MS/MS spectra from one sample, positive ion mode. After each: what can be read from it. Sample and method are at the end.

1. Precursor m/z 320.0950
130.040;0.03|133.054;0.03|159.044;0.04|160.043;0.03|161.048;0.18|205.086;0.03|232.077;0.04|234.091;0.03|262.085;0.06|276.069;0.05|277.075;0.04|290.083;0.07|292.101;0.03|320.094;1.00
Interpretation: Ion formula probably C19H14NO4+. Estimated probability 0.66. RT 145 s.
Peaks: 320.094: precursor | 290.083: C18H12NO3+ | 276.069: C17H10NO3+ | 262.085: C17H12NO2+ | 234.091: C16H12NO+ | 232.077: C16H10NO+ | 159.044: C10H7O2+

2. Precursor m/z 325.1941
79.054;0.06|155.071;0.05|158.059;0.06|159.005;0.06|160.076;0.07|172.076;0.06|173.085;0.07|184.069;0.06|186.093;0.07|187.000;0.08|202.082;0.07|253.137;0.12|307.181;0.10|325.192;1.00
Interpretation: Ion formula probably C20H25N2O2+. RT 115 s.

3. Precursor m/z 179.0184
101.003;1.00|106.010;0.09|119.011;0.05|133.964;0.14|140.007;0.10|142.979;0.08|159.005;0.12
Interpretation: Ion formula probably C4H12NaO2S2+. A better scan would help confirm this. Estimated probability 0.60. RT 32 s.
Peaks: 101.003: C2H6NaOS+

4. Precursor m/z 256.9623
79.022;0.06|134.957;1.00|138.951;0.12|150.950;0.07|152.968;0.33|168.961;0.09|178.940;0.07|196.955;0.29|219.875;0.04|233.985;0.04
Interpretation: Reads as inorganic or metal-containing ion. Estimated probability 0.80. RT 477 s.

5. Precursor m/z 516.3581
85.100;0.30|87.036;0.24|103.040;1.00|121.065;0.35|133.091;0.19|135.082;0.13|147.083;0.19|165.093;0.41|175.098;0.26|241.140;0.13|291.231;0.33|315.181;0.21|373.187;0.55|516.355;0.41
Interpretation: [M+NH4]+ of C27H46O8; a weak lead is CCCCCCCCCc1ccc(OCCOCCOCCOCCOCCOCC(=O)O)cc1 or something close to it. A better scan would help confirm this. Estimated probability 0.52. RT 249 s.
Peaks: 516.355: precursor | 373.187: C18H29O8+ | 315.181: C16H27O6+ | 291.231: C19H31O2+ | 175.098: C8H15O4+ | 165.093: C10H13O2+ | 135.082: C9H11O+ | 121.065: C8H9O+ | 103.040: C4H7O3+ | 85.100: C6H13+
Possible structures for C27H46O8 [M+NH4]+ (probability): CCCCCCCCCc1ccc(OCCOCCOCCOCCOCCOCC(=O)O)cc1: 38% | CCC(C)CCC(CC)c1ccc(OCCOCCOCCOCCOCCOCC(=O)O)cc1: 7% | other: 55%

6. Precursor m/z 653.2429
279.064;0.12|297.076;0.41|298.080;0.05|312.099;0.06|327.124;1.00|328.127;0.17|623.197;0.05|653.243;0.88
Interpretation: Ion formula probably C38H37O10+. Estimated probability 0.67. RT 257 s.
Peaks: 653.243: precursor | 623.197: C36H31O10+ | 327.124: C19H19O5+ | 297.076: C17H13O5+ | 279.064: C17H11O4+

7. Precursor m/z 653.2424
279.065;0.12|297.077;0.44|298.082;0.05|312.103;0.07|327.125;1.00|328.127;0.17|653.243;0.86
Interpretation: Ion formula probably C38H37O10+. Estimated probability 0.67. RT 258 s.
Peaks: 653.243: precursor | 327.125: C19H19O5+ | 297.077: C17H13O5+ | 279.065: C17H11O4+

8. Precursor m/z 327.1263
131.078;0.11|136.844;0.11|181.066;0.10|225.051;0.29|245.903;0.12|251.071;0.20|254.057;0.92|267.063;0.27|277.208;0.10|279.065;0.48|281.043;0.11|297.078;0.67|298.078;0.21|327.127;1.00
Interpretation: Ion formula probably C19H19O5+. A better scan would help confirm this. Estimated probability 0.78. RT 321 s.
Peaks: 327.127: precursor | 297.078: C17H13O5+ | 279.065: C17H11O4+ | 267.063: C16H11O4+ | 251.071: C16H11O3+ | 181.066: C13H9O+

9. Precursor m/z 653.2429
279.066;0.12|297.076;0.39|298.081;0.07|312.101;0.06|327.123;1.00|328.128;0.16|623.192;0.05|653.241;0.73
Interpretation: Ion formula probably C38H37O10+. Estimated probability 0.67. RT 279 s.
Peaks: 653.241: precursor | 623.192: C36H31O10+ | 327.123: C19H19O5+ | 297.076: C17H13O5+ | 279.066: C17H11O4+

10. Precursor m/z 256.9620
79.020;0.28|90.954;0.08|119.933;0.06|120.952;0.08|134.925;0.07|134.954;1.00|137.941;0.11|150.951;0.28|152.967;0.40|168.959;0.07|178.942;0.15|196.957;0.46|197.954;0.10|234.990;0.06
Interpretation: Reads as inorganic or metal-containing ion. Estimated probability 0.80. RT 479 s.

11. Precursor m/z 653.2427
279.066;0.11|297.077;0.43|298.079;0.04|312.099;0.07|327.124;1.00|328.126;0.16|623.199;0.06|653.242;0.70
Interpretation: Ion formula probably C38H37O10+. Estimated probability 0.67. RT 281 s.
Peaks: 653.242: precursor | 327.124: C19H19O5+ | 297.077: C17H13O5+ | 279.066: C17H11O4+

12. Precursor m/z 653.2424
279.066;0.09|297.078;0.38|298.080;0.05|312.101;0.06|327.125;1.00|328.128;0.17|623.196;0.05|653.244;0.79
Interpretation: Ion formula probably C38H37O10+. Estimated probability 0.67. RT 262 s.
Peaks: 653.244: precursor | 623.196: C36H31O10+ | 297.078: C17H13O5+ | 279.066: C17H11O4+

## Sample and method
Acquired on: Maxis II HD Bruker q-TOF
Sample metadata: run type: standard; material: 7-hydroxy-2-phenylchromen-4-one
Dataset: NIH NGC Natural Products 2406 Standards analyzed by untargeted LC-MS/MS in positive ionization mode - part 1
Keywords: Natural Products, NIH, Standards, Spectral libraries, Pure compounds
